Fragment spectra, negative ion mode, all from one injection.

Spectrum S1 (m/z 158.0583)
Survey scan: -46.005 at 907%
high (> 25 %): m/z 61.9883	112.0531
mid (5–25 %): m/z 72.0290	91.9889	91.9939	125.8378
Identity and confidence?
Losses from the precursor: CH2O2 to 112.0531. Candidate ion formulas, none certain: C3H13NO4P- (50% of fragment height). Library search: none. tR 20.3 min. Energy setting: 53.

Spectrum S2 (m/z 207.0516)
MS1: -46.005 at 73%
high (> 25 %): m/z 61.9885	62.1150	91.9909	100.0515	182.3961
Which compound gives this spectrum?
Tentative composition C7H11O7-. A better scan would help confirm this. Much of the strong signal is not assigned to this ion. tR 20.3 min. Energy setting: 53.

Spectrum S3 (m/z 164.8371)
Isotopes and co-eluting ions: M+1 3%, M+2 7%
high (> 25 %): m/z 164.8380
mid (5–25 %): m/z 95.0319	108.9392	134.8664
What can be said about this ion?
Reads as inorganic or metal-containing ion. A better scan would help confirm this. Estimated probability 0.78. tR 20.4 min. Energy setting: 53.

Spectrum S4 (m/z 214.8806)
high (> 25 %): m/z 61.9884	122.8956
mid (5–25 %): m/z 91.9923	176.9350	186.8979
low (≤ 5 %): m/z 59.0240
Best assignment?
Reads as inorganic or metal-containing ion. Estimated probability 0.80. tR 20.4 min. Energy setting: 53.

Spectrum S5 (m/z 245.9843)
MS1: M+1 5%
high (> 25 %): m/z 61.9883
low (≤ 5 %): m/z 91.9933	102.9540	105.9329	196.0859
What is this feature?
Candidate ion formulas, none certain: C4H9NO7PS- (61% of fragment height). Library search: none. tR 20.4 min. Energy setting: 53.

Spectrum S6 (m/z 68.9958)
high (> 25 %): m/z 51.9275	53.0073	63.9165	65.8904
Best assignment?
Reads as inorganic or metal-containing ion. Estimated probability 0.65. tR 20.5 min. Energy setting: 53.

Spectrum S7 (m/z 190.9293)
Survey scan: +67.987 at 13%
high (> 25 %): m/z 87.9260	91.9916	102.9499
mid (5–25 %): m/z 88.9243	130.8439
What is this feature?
Reads as inorganic or metal-containing ion. Estimated probability 0.65. tR 20.5 min. Energy setting: 53.

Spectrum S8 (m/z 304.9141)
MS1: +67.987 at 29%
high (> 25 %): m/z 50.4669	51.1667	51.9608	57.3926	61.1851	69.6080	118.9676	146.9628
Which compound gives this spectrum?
Reads as inorganic or metal-containing ion. A better scan would help confirm this. Estimated probability 0.78. tR 20.5 min. Energy setting: 53.

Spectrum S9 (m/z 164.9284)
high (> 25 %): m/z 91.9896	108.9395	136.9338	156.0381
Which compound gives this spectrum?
Reads as inorganic or metal-containing ion. A better scan would help confirm this. Estimated probability 0.78. The spectrum may be mixed. tR 20.5 min. Energy setting: 53.

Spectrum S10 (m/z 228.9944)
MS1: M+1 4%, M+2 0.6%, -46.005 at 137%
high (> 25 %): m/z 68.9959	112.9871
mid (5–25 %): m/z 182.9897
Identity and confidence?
Tentative composition C4H3F6O4-. Estimated probability 0.84. tR 20.6 min. Energy setting: 53.
Assigned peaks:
68.9959 CF3- (loss of C3H3F3O4)
182.9897 C3HF6O2- (loss of CH2O2)

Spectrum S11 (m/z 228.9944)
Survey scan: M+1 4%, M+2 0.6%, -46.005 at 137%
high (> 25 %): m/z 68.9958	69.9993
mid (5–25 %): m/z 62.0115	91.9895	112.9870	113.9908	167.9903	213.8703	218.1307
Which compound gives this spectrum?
Tentative composition C4H3F6O4-. A better scan would help confirm this. tR 20.6 min. Energy setting: 53.

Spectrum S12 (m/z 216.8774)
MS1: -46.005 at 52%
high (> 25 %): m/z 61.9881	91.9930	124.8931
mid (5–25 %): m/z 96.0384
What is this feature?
Reads as inorganic or metal-containing ion. Estimated probability 0.80. tR 20.6 min. Energy setting: 53.

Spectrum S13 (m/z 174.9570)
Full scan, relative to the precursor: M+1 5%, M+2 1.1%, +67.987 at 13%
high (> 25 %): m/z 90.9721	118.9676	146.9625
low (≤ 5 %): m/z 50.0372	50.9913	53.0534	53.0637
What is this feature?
Probably not a sample metabolite as such: calcium adduct ion, CaC3H3O6-. Estimated probability 0.89. tR 20.7 min. Energy setting: 53.

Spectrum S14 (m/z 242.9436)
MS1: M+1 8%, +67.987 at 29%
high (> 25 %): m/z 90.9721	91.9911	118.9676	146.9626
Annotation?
Reads as inorganic or metal-containing ion. Estimated probability 0.80. tR 20.7 min. Energy setting: 53.

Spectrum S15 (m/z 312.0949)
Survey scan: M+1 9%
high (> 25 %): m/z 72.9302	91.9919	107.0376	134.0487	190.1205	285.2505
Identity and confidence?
Tentative composition C11H14N5O6-. A better scan would help confirm this. tR 20.7 min. Energy setting: 53.

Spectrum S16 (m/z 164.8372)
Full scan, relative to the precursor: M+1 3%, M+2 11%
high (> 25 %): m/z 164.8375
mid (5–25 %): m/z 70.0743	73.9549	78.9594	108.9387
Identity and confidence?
Reads as inorganic or metal-containing ion. Estimated probability 0.65. tR 20.7 min. Energy setting: 53.

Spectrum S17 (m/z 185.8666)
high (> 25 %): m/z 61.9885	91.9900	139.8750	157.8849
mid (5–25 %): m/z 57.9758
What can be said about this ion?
Reads as inorganic or metal-containing ion. A better scan would help confirm this. Estimated probability 0.78. tR 20.7 min. Energy setting: 53.

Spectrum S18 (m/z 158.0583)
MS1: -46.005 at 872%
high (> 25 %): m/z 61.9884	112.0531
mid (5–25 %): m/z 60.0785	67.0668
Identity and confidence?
Tentative composition C3H13NO4P-. A better scan would help confirm this. tR 20.7 min. Energy setting: 53.

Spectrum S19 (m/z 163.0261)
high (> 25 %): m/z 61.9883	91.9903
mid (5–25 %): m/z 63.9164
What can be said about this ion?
Tentative composition C6H3N4O2-. Estimated probability 0.90. The spectrum may be mixed. tR 20.7 min. Energy setting: 53.

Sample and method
Species: Mus musculus
Acquired on: Thermo Q Exactive Orbitrap
Sample: material: duodenum intestinal content; treatment: vehicle (saline); time: 4 h after injection; treatment group: Vehicle; sample source: Intestinal content
Project: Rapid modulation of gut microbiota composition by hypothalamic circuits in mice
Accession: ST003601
